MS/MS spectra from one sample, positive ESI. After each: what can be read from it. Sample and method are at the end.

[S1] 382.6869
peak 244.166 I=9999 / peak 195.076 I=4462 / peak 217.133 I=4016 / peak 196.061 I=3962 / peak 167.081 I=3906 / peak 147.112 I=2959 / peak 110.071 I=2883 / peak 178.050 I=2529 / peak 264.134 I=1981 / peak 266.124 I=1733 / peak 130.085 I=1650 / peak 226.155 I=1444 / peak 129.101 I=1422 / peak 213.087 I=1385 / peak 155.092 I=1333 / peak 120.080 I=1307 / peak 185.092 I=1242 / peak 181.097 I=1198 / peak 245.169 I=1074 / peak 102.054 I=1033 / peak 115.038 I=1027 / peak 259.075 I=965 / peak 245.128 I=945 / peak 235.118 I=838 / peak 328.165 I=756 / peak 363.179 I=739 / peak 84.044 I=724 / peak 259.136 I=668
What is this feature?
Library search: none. No confident formula. By mass alone: 102.054 C4H8NO2+, 84.044 C4H6NO+. RT 154 s.

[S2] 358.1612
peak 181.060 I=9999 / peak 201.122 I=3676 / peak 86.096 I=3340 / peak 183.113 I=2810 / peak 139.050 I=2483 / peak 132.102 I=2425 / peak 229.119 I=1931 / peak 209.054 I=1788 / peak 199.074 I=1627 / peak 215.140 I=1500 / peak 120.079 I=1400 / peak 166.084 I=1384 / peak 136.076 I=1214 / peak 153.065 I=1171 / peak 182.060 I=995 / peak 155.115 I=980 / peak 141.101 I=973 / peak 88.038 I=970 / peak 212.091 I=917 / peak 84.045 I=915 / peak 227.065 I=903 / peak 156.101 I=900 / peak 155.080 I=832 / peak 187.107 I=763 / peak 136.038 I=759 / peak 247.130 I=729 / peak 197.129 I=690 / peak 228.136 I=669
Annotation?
Ion formula probably C15H24N3O7+. Confidence 0.76. RT 159 s.
Assigned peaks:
84.045: C4H6NO+
86.096: C5H12N+
132.102: C6H14NO2+
136.038: C7H6NO2+
136.076: C8H10NO+
139.050: C6H7N2O2+
141.101: C7H13N2O+
153.065: C7H9N2O2+
155.080: C7H11N2O2+
156.101: C8H14NO2+
181.060: C8H9N2O3+
182.060: C12H8NO+
183.113: C9H15N2O2+
187.107: C8H15N2O3+
197.129: C10H17N2O2+
199.074: C13H11O2+
201.122: C9H17N2O3+
209.054: C9H9N2O4+
212.091: C10H14NO4+
215.140: C10H19N2O3+
227.065: C9H11N2O5+
229.119: C10H17N2O4+
247.130: C10H19N2O5+

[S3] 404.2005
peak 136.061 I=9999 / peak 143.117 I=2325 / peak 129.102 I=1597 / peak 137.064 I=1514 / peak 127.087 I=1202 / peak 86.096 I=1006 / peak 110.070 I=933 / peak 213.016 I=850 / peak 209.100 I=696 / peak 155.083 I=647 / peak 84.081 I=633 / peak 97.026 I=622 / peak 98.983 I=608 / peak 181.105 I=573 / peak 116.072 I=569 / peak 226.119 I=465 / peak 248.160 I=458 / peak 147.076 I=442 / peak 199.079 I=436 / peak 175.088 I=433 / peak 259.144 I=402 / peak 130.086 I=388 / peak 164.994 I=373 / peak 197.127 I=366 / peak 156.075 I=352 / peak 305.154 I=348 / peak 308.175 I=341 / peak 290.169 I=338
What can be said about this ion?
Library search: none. No confident formula. By mass alone: 86.096 C5H12N+, 84.081 C5H10N+. RT 159 s.

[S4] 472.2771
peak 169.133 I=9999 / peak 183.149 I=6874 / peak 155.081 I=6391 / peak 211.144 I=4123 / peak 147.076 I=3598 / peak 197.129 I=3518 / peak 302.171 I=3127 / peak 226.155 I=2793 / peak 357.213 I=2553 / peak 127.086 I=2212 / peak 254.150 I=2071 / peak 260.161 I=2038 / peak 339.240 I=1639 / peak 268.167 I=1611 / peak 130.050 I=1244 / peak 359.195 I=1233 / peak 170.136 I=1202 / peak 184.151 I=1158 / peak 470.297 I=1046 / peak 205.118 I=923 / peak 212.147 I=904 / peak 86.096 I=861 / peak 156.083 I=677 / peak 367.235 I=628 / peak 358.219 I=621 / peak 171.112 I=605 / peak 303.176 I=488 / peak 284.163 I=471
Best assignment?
C21H38N5O7+; most likely C21H37N5O7 as [M+H]+. No structure assigned. Likely class: Polypeptides. Confidence 0.80. RT 160 s.
Assigned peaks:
86.096: C5H12N+
127.086: C6H11N2O+
130.050: C5H8NO3+
147.076: C5H11N2O3+
155.081: C7H11N2O2+
169.133: C9H17N2O+
171.112: C8H15N2O2+
183.149: C10H19N2O+
197.129: C10H17N2O2+
205.118: C8H17N2O4+
211.144: C11H19N2O2+
226.155: C11H20N3O2+
254.150: C12H20N3O3+
284.163: C18H22NO2+
302.171: C13H24N3O5+
339.240: C17H31N4O3+
357.213: C16H29N4O5+
359.195: C20H27N2O4+
367.235: C18H31N4O4+

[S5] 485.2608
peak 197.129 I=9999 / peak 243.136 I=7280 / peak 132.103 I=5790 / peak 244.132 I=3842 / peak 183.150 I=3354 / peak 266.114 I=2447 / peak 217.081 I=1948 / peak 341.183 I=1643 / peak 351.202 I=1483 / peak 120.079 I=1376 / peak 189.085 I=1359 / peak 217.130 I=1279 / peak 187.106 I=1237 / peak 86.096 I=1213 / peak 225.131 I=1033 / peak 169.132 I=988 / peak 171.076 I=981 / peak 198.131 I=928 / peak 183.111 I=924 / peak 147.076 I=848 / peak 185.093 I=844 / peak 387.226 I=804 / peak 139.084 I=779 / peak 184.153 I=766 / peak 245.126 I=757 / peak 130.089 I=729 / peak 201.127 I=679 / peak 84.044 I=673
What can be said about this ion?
The ion is C22H37N4O8+. A better scan would help confirm this. Confidence 0.96. RT 162 s.
Assigned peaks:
84.044: C4H6NO+
86.096: C5H12N+
120.079: C8H10N+
132.103: C6H14NO2+
147.076: C5H11N2O3+
169.132: C9H17N2O+
171.076: C7H11N2O3+
183.111: C9H15N2O2+
183.150: C10H19N2O+
185.093: C8H13N2O3+
187.106: C8H15N2O3+
189.085: C7H13N2O4+
197.129: C10H17N2O2+
201.127: C14H17O+
217.081: C8H13N2O5+
217.130: C8H17N4O3+
244.132: C15H18NO2+
266.114: C12H16N3O4+

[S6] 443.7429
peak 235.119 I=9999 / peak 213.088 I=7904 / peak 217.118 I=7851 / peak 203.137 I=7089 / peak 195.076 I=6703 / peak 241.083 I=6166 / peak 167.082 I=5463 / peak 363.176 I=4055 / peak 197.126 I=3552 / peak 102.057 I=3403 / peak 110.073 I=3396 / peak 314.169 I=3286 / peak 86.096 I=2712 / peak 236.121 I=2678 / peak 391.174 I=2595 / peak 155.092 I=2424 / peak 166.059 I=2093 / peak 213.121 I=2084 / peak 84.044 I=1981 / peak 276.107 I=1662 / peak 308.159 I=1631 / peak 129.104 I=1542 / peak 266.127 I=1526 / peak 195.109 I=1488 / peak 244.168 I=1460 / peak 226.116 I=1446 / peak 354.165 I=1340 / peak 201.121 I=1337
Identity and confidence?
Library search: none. No confident formula. By mass alone: 86.096 C5H12N+, 84.044 C4H6NO+. RT 163 s.

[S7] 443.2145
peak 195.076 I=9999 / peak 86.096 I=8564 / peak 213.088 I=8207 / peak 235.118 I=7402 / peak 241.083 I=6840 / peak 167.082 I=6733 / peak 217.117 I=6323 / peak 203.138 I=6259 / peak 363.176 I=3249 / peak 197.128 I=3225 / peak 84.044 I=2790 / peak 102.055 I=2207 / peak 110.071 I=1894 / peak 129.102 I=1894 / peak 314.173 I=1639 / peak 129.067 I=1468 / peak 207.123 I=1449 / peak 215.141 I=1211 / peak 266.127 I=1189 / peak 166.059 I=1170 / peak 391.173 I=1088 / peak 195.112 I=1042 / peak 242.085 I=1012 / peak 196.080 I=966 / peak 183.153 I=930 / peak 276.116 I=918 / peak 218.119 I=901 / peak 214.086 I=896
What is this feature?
Ion formula probably C19H31N4O8+. Confidence 0.80. RT 164 s.
Assigned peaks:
84.044: C4H6NO+
86.096: C5H12N+
102.055: C4H8NO2+
110.071: C5H8N3+
129.067: C5H9N2O2+
129.102: C6H13N2O+
166.059: C7H8N3O2+
167.082: C8H11N2O2+
195.076: C9H11N2O3+
195.112: C10H15N2O2+
197.128: C10H17N2O2+
203.138: C9H19N2O3+
213.088: C9H13N2O4+
214.086: C13H12NO2+
215.141: C15H19O+
217.117: C9H17N2O4+
241.083: C10H13N2O5+
266.127: C16H16N3O+
276.116: C10H18N3O6+
363.176: C15H27N2O8+

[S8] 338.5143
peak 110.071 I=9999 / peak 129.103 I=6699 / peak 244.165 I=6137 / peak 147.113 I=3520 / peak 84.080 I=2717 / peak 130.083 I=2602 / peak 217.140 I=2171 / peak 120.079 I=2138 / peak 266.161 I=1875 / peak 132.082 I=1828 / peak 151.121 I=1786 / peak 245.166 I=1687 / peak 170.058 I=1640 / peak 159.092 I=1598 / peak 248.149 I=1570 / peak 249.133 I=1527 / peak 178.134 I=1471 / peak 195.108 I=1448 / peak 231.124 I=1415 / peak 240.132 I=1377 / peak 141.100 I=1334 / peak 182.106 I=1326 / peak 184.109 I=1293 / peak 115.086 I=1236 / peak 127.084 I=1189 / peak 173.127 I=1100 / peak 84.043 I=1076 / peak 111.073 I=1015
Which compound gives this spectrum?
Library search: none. No confident formula. By mass alone: 115.086 C5H11N2O+, 84.080 C5H10N+. RT 164 s.

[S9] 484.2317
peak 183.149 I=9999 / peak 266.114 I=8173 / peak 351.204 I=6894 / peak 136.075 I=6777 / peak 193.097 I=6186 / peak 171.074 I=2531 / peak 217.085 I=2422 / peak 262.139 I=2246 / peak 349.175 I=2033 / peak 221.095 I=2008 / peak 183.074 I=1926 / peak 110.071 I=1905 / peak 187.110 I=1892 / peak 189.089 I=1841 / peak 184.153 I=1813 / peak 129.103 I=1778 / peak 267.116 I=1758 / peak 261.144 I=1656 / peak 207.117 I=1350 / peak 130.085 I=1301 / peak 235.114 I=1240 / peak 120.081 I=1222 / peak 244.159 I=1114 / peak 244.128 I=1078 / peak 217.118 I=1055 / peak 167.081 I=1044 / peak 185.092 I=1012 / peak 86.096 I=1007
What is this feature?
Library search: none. No confident formula. By mass alone: 129.103 C6H13N2O+, 120.081 C8H10N+, 86.096 C5H12N+. RT 164 s.

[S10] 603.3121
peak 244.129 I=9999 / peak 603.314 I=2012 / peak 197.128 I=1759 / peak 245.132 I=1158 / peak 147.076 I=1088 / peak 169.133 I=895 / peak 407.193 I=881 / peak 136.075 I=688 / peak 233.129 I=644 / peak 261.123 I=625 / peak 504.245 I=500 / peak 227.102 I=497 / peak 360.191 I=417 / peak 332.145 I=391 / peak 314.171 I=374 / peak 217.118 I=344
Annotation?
[M+H]+ of C29H42N6O8; probably CC(C)C(N)C(=O)N1CCCC1C(=O)NC(Cc1ccc(O)cc1)C(=O)N1CCCC1C(=O)NC(CCC(N)=O)C(=O)O or a near isomer. Confidence 0.80. RT 166 s.
Structure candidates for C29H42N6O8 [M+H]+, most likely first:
CC(C)C(N)C(=O)N1CCCC1C(=O)NC(Cc1ccc(O)cc1)C(=O)N1CCCC1C(=O)NC(CCC(N)=O)C(=O)O (0.80)
none of these (0.20)
Assigned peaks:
136.075: C8H10NO+
147.076: C5H11N2O3+
169.133: C9H17N2O+
197.128: C10H17N2O2+
233.129: C13H17N2O2+
244.129: C10H18N3O4+
261.123: C14H17N2O3+
360.191: C19H26N3O4+
504.245: C24H34N5O7+
603.314: precursor

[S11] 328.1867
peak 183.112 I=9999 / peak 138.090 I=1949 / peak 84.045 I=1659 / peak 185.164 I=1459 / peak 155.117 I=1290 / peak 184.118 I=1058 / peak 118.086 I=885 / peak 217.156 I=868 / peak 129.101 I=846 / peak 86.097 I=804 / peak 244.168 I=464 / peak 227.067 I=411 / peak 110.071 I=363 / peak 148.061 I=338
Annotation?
Ion formula probably C15H26N3O5+. Confidence 0.80. RT 168 s.
Assigned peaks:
84.045: C4H6NO+
86.097: C5H12N+
118.086: C5H12NO2+
129.101: C6H13N2O+
138.090: C8H12NO+
155.117: C8H15N2O+
183.112: C9H15N2O2+
185.164: C10H21N2O+
217.156: C10H21N2O3+
227.067: C9H11N2O5+

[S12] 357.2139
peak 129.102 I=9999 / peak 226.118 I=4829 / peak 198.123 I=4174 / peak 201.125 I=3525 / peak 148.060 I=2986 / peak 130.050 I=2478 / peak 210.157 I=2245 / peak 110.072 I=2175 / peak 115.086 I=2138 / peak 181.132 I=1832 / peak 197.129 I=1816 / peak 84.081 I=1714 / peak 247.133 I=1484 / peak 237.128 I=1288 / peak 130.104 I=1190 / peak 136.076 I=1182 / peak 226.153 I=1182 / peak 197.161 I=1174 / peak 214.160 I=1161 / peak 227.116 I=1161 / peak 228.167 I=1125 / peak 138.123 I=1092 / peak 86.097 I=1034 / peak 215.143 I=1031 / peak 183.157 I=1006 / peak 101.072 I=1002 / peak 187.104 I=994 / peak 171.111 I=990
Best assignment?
C16H29N4O5+; most likely C16H28N4O5 as [M+H]+. No structure assigned. A better scan would help confirm this. Confidence 0.86. RT 169 s.
Structure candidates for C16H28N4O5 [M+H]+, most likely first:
Pro-Gln-Ile, CCC(C)C(NC(=O)C(CCC(N)=O)NC(=O)C1CCCN1)C(=O)O (0.14)
none of these (0.86)
Assigned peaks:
84.081: C5H10N+
86.097: C5H12N+
110.072: C5H8N3+
115.086: C5H11N2O+
129.102: C6H13N2O+
130.050: C5H8NO3+
136.076: C8H10NO+
148.060: C5H10NO4+
171.111: C8H15N2O2+
181.132: C10H17N2O+
197.129: C10H17N2O2+
198.123: C9H16N3O2+
201.125: C9H17N2O3+
214.160: C15H20N+
226.118: C10H16N3O3+
226.153: C11H20N3O2+
227.116: C14H15N2O+

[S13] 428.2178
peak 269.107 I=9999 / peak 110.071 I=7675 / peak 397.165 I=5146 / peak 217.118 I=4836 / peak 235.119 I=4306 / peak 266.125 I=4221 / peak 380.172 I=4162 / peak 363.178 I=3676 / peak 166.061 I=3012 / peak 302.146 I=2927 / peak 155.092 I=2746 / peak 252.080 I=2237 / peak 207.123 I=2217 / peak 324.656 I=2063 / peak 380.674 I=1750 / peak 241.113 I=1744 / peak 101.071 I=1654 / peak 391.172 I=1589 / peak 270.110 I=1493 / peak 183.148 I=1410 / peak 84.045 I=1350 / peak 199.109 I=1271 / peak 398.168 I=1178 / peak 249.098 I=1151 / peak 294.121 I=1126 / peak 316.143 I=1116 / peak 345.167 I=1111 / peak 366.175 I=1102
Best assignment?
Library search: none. No confident formula. By mass alone: 101.071 C4H9N2O+, 84.045 C4H6NO+. RT 170 s.

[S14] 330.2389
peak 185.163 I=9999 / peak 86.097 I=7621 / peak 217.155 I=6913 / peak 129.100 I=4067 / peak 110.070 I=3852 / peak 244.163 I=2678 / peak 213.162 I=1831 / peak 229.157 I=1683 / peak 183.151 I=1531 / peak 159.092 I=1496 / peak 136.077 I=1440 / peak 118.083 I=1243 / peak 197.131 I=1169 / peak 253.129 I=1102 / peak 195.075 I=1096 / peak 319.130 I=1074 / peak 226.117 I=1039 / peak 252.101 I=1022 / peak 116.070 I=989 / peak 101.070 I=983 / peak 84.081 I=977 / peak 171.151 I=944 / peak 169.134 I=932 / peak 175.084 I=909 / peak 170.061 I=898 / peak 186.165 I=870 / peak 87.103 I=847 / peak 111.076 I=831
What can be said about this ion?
Ion formula probably C16H32N3O4+. Confidence 0.58. RT 171 s.
Structure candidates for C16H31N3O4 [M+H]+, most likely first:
Ile-Val-Val, CCC(C)C(N)C(=O)NC(C(=O)NC(C(=O)O)C(C)C)C(C)C (0.18)
Leu-Val-Val, CC(C)CC(N)C(=O)NC(C(=O)NC(C(=O)O)C(C)C)C(C)C (0.12)
none of these (0.70)
Assigned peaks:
84.081: C5H10N+
86.097: C5H12N+
101.070: C4H9N2O+
110.070: C5H8N3+
116.070: C5H10NO2+
136.077: C8H10NO+
159.092: C10H11N2+
169.134: C9H17N2O+
170.061: C11H8NO+
185.163: C10H21N2O+
197.131: C15H17+
217.155: C10H21N2O3+
244.163: C11H22N3O3+

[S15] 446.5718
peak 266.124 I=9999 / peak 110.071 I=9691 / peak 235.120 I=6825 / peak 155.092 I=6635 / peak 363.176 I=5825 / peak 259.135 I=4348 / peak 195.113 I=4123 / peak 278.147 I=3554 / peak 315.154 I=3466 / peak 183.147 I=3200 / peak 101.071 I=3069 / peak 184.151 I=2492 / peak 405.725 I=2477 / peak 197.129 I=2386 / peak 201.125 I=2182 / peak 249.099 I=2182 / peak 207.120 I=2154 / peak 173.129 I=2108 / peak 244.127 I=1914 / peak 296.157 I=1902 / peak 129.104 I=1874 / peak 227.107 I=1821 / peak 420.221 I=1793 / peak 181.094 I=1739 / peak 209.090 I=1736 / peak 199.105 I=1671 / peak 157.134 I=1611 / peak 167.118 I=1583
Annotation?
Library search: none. No confident formula. By mass alone: 157.134 C8H17N2O+, 101.071 C4H9N2O+. RT 172 s.

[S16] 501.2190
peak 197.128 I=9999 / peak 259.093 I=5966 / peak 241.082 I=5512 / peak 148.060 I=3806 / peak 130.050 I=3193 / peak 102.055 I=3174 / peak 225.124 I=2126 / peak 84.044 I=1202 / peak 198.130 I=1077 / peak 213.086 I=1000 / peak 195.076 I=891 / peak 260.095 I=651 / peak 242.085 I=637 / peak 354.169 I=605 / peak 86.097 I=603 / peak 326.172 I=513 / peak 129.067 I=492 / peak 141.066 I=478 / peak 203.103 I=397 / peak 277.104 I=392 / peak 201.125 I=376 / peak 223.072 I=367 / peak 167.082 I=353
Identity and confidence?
C21H33N4O10+; most likely C21H32N4O10 as [M+H]+. No structure assigned. Confidence 0.89. RT 173 s.
Structure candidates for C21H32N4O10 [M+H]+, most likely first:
CC(C)CC(NC(=O)C1CCC(=O)N1)C(=O)NC(CCC(=O)O)C(=O)NC(CCC(=O)O)C(=O)O (in silico) (0.08)
CCC(C)C(NC(=O)C1CCC(=O)N1)C(=O)NC(CCC(=O)O)C(=O)NC(CCC(=O)O)C(=O)O (in silico) (0.07)
none of these (0.85)
Assigned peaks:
84.044: C4H6NO+
86.097: C5H12N+
102.055: C4H8NO2+
129.067: C5H9N2O2+
130.050: C5H8NO3+
141.066: C6H9N2O2+
148.060: C5H10NO4+
195.076: C9H11N2O3+
197.128: C10H17N2O2+
213.086: C9H13N2O4+
225.124: C11H17N2O3+
241.082: C10H13N2O5+
259.093: C10H15N2O6+

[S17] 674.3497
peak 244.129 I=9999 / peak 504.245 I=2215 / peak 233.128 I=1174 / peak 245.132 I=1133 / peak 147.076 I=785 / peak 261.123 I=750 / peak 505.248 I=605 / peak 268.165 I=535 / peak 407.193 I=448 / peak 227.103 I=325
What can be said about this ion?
Tentatively CC(N)C(=O)NC(C(=O)N1CCCC1C(=O)NC(Cc1ccc(O)cc1)C(=O)N1CCCC1C(=O)NC(CCC(N)=O)C(=O)O)C(C)C or a related isomer (C32H47N7O9, [M+H]+). Confidence 0.51. RT 176 s.
Structure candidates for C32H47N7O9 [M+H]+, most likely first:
CC(N)C(=O)NC(C(=O)N1CCCC1C(=O)NC(Cc1ccc(O)cc1)C(=O)N1CCCC1C(=O)NC(CCC(N)=O)C(=O)O)C(C)C (0.51)
none of these (0.49)
Assigned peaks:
147.076: C5H11N2O3+
233.128: C13H17N2O2+
261.123: C14H17N2O3+
268.165: C13H22N3O3+

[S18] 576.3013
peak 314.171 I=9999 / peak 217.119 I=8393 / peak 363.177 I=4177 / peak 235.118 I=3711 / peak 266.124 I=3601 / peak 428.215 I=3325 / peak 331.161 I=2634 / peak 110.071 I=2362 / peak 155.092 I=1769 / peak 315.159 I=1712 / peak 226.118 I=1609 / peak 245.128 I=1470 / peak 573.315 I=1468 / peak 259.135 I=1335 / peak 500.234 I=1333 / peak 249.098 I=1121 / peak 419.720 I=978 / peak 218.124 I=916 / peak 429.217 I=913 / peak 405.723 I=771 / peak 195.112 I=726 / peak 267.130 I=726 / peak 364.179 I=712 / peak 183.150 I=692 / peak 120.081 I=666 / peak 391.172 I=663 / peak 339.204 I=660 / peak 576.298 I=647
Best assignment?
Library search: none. No confident formula. By mass alone: 120.081 C8H10N+. RT 176 s.

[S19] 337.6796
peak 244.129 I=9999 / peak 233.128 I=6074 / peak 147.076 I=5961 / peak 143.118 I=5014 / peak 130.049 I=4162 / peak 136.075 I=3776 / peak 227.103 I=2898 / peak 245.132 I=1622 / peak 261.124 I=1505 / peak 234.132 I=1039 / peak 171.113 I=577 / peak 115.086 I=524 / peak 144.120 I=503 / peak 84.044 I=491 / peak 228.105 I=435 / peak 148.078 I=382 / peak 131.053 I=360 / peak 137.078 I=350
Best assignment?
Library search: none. No confident formula. By mass alone: 130.049 C5H8NO3+, 115.086 C5H11N2O+. RT 176 s.

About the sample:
Organism or sample type: Staphylococcus aureus
Mass spectrometer: impact
Sample metadata: time: 1.0 h; strain: TCH1516; medium: CA-MHB; method: positive polarity, MS2
Title: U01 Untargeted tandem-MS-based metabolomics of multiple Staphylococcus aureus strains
